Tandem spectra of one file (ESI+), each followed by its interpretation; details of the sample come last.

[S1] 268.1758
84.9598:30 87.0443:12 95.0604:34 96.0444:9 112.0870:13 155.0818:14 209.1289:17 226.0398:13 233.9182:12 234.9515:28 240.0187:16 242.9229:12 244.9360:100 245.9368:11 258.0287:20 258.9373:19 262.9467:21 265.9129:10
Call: By mass alone: 95.0604 C5H7N2+. Formula: undetermined. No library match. Elutes at 1.1 min.

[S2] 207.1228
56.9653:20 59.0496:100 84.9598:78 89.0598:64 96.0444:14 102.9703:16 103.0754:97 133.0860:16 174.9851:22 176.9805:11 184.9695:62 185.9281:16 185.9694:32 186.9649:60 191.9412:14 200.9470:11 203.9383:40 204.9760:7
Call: C9H19O5+; most likely C9H18O5 as [M+H]+. No structure assigned. Much of the strong signal is not assigned to this ion. Elutes at 1.2 min.

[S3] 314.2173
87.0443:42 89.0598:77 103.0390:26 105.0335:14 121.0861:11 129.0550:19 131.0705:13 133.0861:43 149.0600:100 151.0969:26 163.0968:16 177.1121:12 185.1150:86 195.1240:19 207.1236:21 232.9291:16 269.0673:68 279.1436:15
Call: Tentative composition C13H32NO7+. The call may need more than this one scan. Elutes at 1.0 min.
Possible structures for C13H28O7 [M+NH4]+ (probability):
  hexaethylene glycol monomethyl ether, COCCOCCOCCOCCOCCOCCO (0.21)
  OCCCOCCOCCOCCOCCOCCO (0.04)
  not listed (0.75)
Fragment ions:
  87.0443: C4H7O2+
  89.0598: C4H9O2+
  103.0390: C4H7O3+
  105.0335: C7H5O+
  121.0861: C5H13O3+
  129.0550: C6H9O3+
  131.0705: C6H11O3+
  149.0600: C9H9O2+
  151.0969: C6H15O4+
  163.0968: C7H15O4+

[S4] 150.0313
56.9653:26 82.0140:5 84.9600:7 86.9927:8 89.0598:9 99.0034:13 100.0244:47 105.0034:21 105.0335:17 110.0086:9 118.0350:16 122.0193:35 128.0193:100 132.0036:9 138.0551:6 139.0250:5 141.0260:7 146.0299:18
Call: By mass alone: 89.0598 C4H9O2+. Formula: undetermined. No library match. Elutes at 1.1 min.

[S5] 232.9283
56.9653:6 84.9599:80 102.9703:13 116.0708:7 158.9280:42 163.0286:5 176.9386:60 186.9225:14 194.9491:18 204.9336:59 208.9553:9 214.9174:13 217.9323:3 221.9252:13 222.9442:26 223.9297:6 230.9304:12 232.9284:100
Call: Reads as inorganic or metal-containing ion. Elutes at 1.0 min.

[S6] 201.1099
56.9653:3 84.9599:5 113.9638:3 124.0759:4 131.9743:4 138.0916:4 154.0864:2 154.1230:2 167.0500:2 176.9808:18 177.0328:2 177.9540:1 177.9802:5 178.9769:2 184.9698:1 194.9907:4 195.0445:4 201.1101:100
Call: Tentative composition C13H14NO+. What was isolated is the M+1 isotope of that ion. Elutes at 1.1 min.

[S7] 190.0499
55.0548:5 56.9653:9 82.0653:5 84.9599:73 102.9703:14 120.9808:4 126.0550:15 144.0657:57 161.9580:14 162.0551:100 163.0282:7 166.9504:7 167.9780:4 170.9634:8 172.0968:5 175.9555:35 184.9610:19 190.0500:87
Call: [M+H]+ of C10H7NO3; best candidate, uncertain: Kynurenic acid, O=C(O)c1cc(=O)c2ccccc2[nH]1. Much of the strong signal is not assigned to this ion. Elutes at 1.1 min.

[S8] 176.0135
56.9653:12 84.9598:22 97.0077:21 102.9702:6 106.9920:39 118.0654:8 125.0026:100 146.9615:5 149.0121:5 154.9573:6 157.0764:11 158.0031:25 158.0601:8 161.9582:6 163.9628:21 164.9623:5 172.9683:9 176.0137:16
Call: Likely calcium adduct ion: CaC6H6N3O+. Elutes at 1.0 min.

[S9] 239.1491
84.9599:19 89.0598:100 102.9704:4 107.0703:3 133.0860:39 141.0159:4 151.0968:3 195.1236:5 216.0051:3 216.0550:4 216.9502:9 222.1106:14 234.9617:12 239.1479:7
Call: Likely pentaethylene glycol, OCCOCCOCCOCCOCCO (C10H22O6, [M+H]+). Likely class: Organooxygen compounds. Elutes at 1.0 min.
Possible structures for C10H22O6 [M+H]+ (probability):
  pentaethylene glycol, OCCOCCOCCOCCOCCO (0.86)
  not listed (0.14)
Fragment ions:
  89.0598: C4H9O2+ from *CCOCCO
  195.1236: C8H19O5+ (loss of C2H4O)
  239.1479: C10H23O6+ precursor

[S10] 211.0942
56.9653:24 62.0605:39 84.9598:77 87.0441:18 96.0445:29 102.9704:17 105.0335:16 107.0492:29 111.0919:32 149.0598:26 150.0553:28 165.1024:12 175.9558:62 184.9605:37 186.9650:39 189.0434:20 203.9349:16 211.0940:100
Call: Tentative composition C9H16NaO4+. This ion alone may not settle the call. Much of the strong signal is not assigned to this ion. Elutes at 1.0 min.

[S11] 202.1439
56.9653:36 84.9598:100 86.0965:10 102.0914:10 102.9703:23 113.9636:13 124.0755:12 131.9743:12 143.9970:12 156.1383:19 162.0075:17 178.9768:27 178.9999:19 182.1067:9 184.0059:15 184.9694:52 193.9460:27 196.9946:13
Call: Tentative composition C10H20NO3+. Much of the strong signal is not assigned to this ion. Elutes at 1.0 min.

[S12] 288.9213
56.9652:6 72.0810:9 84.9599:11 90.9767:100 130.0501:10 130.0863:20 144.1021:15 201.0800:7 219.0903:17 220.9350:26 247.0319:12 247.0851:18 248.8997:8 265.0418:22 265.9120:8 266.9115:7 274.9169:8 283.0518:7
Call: Reads as inorganic or metal-containing ion. A better scan would help confirm this. Elutes at 1.1 min.

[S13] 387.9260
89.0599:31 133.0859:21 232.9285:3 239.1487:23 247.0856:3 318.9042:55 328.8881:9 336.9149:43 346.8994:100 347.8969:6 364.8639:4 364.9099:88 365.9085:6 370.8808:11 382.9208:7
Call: Reads as inorganic or metal-containing ion. Elutes at 1.2 min.

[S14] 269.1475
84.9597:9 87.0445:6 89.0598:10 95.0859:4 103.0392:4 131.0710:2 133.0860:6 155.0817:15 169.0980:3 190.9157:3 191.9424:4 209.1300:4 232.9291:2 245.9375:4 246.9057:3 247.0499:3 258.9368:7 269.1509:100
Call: By mass alone: 131.0710 C6H11O3+, 103.0392 C4H7O3+, 95.0859 C7H11+, 89.0598 C4H9O2+, 87.0445 C4H7O2+. Formula: undetermined. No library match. Elutes at 1.1 min.

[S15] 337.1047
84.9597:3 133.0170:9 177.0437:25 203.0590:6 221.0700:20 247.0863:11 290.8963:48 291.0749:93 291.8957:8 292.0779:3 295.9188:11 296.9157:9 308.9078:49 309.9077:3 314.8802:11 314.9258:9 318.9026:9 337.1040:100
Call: Ion formula C18H18NaO5+; adduct and structure open. This ion alone may not settle the call. Much of the strong signal is not assigned to this ion. Elutes at 1.0 min.

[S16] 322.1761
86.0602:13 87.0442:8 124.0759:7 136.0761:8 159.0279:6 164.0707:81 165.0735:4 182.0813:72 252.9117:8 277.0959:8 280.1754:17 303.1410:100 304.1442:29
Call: Tentative composition C16H24N3O4+. A better scan would help confirm this. Elutes at 1.1 min.
Fragment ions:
  86.0602: C4H8NO+
  87.0442: C4H7O2+
  124.0759: C7H10NO+
  136.0761: C8H10NO+
  164.0707: C9H10NO2+
  182.0813: C9H12NO3+

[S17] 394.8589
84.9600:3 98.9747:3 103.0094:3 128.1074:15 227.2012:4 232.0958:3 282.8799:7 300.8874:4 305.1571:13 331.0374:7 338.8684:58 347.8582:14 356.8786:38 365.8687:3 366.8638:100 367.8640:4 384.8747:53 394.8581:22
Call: Reads as inorganic or metal-containing ion. Elutes at 1.1 min.

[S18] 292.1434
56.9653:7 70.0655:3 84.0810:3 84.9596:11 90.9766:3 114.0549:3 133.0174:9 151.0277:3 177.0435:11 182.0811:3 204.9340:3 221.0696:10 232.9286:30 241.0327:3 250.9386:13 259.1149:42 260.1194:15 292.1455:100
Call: By mass alone: 114.0549 C5H8NO2+, 84.0810 C5H10N+, 70.0655 C4H8N+. Formula: undetermined. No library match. Elutes at 1.0 min.

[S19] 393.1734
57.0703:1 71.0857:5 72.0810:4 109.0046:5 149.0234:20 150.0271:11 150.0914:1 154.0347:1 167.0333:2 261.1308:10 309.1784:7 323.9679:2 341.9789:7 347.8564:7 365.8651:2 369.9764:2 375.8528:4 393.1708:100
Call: Mass differences fit C5H8O4 to 261.1308. By mass alone: 150.0914 C9H12NO+, 72.0810 C4H10N+, 71.0857 C5H11+, 57.0703 C4H9+. Formula: undetermined. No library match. Elutes at 1.2 min.

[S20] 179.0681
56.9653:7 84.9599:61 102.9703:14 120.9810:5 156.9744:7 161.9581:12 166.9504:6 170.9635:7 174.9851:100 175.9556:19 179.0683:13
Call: Tentative composition C8H12NaO3+. This ion alone may not settle the call. Much of the strong signal is not assigned to this ion. Elutes at 1.0 min.

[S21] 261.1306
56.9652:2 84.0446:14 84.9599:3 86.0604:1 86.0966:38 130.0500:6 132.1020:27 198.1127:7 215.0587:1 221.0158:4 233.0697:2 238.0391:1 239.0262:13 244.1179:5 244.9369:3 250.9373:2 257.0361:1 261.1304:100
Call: By mass alone: 132.1020 C6H14NO2+, 86.0966 C5H12N+, 84.0446 C4H6NO+. Formula: undetermined. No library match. Elutes at 1.0 min.

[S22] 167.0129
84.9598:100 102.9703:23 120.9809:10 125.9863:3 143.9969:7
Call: Reads as inorganic or metal-containing ion. Elutes at 1.1 min.

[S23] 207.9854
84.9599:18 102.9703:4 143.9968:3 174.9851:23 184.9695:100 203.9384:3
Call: Reads as inorganic or metal-containing ion. Elutes at 1.1 min.

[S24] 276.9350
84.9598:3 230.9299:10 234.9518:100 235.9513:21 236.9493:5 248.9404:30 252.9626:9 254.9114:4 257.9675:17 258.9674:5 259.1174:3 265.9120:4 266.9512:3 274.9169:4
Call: Reads as inorganic or metal-containing ion. Elutes at 1.1 min.

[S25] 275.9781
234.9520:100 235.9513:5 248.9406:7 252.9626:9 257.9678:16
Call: Reads as inorganic or metal-containing ion. Elutes at 1.0 min.

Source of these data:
Source: Homo sapiens
Instrument: Q Exactive
Study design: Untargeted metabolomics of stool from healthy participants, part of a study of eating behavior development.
Method: C18 RP-UHPLC, Q Exactive, positive mode
Clinical group: healthy
Extract: ethanol-water (9:1)
Material: stool
Project: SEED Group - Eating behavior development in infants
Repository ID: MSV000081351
